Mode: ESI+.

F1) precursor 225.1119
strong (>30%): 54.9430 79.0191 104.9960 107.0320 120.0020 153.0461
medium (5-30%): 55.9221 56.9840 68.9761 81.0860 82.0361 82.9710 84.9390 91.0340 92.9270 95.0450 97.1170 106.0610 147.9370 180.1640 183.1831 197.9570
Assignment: Ion formula C12H17O4+; adduct and structure open. A better scan would help confirm this. Much of the strong signal is not assigned to this ion. Observed at 39.8 min.

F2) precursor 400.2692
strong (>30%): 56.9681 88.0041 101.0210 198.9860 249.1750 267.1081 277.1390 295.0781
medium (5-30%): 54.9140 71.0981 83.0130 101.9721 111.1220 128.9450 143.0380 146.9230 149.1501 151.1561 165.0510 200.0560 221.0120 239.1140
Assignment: Tentative composition C21H38NO6+. Much of the strong signal is not assigned to this ion. Observed at 39.8 min.

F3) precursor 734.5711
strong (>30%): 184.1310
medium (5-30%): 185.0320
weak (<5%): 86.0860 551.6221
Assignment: Tentative composition C40H81NO8P+. A better scan would help confirm this. Much of the strong signal is not assigned to this ion. Observed at 39.8 min.

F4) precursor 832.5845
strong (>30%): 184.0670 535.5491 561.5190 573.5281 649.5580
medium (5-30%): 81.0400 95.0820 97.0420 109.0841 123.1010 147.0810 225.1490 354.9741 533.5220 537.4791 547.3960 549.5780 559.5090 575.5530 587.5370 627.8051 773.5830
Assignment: Tentative composition C48H83NO8P+. Observed at 39.8 min.

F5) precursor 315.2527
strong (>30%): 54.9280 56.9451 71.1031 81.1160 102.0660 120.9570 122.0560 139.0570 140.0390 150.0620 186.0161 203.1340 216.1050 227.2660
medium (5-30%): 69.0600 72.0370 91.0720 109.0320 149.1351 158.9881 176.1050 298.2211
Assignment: Ion formula C18H35O4+; adduct and structure open. A better scan would help confirm this. Much of the strong signal is not assigned to this ion. Observed at 39.8 min.

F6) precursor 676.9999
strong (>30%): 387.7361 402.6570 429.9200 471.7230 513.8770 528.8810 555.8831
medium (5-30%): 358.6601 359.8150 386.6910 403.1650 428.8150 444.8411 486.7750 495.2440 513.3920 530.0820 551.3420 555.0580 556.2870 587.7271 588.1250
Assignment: Reads as inorganic or metal-containing ion. Observed at 39.8 min.

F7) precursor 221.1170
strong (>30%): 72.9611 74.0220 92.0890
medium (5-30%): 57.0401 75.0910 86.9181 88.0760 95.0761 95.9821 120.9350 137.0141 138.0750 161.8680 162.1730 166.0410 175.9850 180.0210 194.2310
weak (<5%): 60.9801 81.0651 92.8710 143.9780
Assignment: Unknown. Observed at 39.8 min.

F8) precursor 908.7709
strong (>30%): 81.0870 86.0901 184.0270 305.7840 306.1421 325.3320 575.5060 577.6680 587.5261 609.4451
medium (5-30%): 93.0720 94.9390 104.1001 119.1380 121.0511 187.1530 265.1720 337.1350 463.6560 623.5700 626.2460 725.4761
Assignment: Tentative composition C58H102NO6+. Much of the strong signal is not assigned to this ion. Observed at 39.8 min.

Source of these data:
Species: Homo sapiens
Instrument: Orbitrap Eclipse
Method: MS/MS in quadrupole linear ion trap
Material: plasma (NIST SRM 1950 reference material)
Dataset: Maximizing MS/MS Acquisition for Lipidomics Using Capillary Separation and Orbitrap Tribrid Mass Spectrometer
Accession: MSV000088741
